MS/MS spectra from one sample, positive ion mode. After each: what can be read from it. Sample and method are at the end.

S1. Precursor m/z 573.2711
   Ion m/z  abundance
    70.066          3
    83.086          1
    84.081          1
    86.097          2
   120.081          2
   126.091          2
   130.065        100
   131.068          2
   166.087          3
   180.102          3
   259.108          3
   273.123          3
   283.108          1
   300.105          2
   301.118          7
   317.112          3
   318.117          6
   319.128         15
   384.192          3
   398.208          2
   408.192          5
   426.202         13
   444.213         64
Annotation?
Tentative composition C32H37N4O6+. Elutes at 208 s.
Fragment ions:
130.065 C9H8N+
301.118 C16H17N2O4+
408.192 C23H26N3O4+
426.202 C23H28N3O5+
444.213 C23H30N3O6+

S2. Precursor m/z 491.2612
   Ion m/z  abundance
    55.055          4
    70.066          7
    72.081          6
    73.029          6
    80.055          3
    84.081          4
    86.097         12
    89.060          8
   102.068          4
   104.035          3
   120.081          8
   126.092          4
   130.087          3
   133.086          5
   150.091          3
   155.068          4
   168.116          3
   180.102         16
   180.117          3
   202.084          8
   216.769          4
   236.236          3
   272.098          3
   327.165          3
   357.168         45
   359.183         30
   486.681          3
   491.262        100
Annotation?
Low-mass fragments fit 150.091 C9H12NO+, 133.086 C6H13O3+, 130.087 C6H12NO2+, 126.092 C7H12NO+, 120.081 C8H10N+, 89.060 C4H9O2+, 86.097 C5H12N+, 84.081 C5H10N+, 73.029 C3H5O2+, 72.081 C4H10N+, 70.066 C4H8N+. Candidate ion formulas, none certain: C23H43N2O5S2+ (86% of fragment height). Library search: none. Elutes at 209 s.

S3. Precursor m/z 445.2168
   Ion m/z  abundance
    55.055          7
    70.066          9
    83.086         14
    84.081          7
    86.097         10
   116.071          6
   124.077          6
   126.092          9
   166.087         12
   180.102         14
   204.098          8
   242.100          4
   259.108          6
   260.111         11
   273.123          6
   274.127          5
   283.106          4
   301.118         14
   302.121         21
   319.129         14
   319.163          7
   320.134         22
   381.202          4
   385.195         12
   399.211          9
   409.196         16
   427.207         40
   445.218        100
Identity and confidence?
Precursor loses H2O to 427.207, 2 H2O to 409.196, CH2O2 to 399.211, CH2O2 + H2O to 381.202. Low-mass fragments fit 166.087 C9H12NO2+, 126.092 C7H12NO+, 116.071 C5H10NO2+, 86.097 C5H12N+, 84.081 C5H10N+, 83.086 C6H11+. No confident formula. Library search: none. Elutes at 211 s.

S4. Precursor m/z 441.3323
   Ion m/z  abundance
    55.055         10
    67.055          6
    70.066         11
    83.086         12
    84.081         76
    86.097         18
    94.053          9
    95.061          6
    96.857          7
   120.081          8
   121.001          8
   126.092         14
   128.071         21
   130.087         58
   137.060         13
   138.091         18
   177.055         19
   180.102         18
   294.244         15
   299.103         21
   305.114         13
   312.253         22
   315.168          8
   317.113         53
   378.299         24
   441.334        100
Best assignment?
Ion C24H45N2O5+, likely [M+H]+ of C24H44N2O5; structure open. Elutes at 212 s.
Fragment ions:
55.055 C4H7+
67.055 C5H7+
70.066 C4H8N+
83.086 C6H11+
84.081 C5H10N+
86.097 C5H12N+
94.053 C5H6N2+•
95.061 C5H7N2+
120.081 C8H10N+
126.092 C7H12NO+
128.071 C6H10NO2+
130.087 C6H12NO2+
137.060 C8H9O2+
138.091 C8H12NO+
177.055 C10H9O3+
180.102 C10H14NO2+
294.244 C18H32NO2+
312.253 C18H34NO3+
441.334 C24H45N2O5+ precursor
Possible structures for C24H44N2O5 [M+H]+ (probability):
0.11 CCCCCCCCC(=O)C(=O)CCCCCCCC(=O)NC(CCCCN)C(=O)O (in silico)
0.89 something else

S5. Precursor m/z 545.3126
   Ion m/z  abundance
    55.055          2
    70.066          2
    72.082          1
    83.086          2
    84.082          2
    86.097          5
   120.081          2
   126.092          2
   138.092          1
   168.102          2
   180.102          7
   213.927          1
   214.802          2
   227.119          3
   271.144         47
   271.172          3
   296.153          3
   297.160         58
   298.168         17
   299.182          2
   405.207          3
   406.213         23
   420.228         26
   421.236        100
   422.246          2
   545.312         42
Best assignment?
Candidate ion formulas, none certain: C32H41N4O4+ (82% of fragment height). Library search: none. Elutes at 213 s.

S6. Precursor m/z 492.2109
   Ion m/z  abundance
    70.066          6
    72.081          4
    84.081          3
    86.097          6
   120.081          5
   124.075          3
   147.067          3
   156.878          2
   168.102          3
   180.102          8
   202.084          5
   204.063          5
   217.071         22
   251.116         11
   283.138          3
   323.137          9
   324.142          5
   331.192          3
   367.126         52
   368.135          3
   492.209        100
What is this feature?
Tentatively COc1cc2c(cc1C(=O)O)nc(Nc1ccc(OC(F)(F)F)cc1)n2C1CC(C)CC(C)(C)C1 (C25H28F3N3O4, [M+H]+). This scan alone may not settle the call. Elutes at 213 s.
Fragment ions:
70.066 C4H8N+
72.081 C4H10N+
84.081 C5H10N+
86.097 C5H12N+
120.081 C8H10N+
124.075 C7H10NO+
168.102 C9H14NO2+
180.102 C10H14NO2+
202.084 C10H11F3N+
217.071 C10H10F3NO+•
251.116 C13H17NO4+•
331.192 C20H27O4+
367.126 C18H18F3N2O3+
492.209 C25H29F3N3O4+ precursor
Possible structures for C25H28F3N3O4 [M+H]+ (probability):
0.53 COc1cc2c(cc1C(=O)O)nc(Nc1ccc(OC(F)(F)F)cc1)n2C1CC(C)CC(C)(C)C1
0.47 something else

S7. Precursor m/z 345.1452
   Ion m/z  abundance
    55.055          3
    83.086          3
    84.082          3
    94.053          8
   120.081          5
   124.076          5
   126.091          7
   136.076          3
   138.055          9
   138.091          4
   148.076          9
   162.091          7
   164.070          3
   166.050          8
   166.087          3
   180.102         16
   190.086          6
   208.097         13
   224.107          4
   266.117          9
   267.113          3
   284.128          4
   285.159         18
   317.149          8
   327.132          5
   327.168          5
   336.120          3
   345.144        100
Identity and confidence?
Ion C18H21N2O5+, likely [M+H]+ of C18H20N2O5; structure open. This scan alone may not settle the call. Elutes at 213 s.
Fragment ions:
55.055 C4H7+
83.086 C6H11+
84.082 C5H10N+
94.053 C5H6N2+•
120.081 C8H10N+
124.076 C7H10NO+
126.091 C7H12NO+
136.076 C8H10NO+
138.055 C7H8NO2+
138.091 C8H12NO+
148.076 C9H10NO+
162.091 C10H12NO+
164.070 C9H10NO2+
166.050 C8H8NO3+
166.087 C9H12NO2+
180.102 C10H14NO2+
190.086 C11H12NO2+
208.097 C11H14NO3+
224.107 C15H14NO+
266.117 C17H16NO2+ (loss of CH5NO3)
267.113 C16H15N2O2+ (loss of C2H6O3)
284.128 C17H18NO3+ (loss of CH3NO2)
345.144 C18H21N2O5+ precursor

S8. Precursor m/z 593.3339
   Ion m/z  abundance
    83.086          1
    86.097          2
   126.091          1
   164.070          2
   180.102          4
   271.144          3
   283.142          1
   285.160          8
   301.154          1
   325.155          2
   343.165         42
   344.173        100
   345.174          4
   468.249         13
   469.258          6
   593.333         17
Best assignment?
Ion C33H45N4O6+, likely [M+H]+ of C33H44N4O6; structure open. Elutes at 214 s.
Fragment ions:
180.102 C10H14NO2+
285.160 C17H21N2O2+
343.165 C19H23N2O4+
344.173 C19H24N2O4+•
468.249 C26H34N3O5+
593.333 C33H45N4O6+ precursor
Possible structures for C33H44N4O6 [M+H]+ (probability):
0.16 CCC1=C(C)C(Cc2[nH]c(C=C3N=C(CC4NC(=O)C(C)C4CC)C(C)=C3CCC(=O)O)c(CCC(=O)O)c2C)NC1=O (in silico)
0.84 something else

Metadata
Sample origin: Homo sapiens
Acquired on: Q Exactive
Run details: material: feces; extract: methanol-water (1:1); clinical group: rheumatoid arthritis; time: visit T2; method: C18 reverse phase, ESI positive, Q Exactive; treatment: anti-inflammatory diet
Dataset: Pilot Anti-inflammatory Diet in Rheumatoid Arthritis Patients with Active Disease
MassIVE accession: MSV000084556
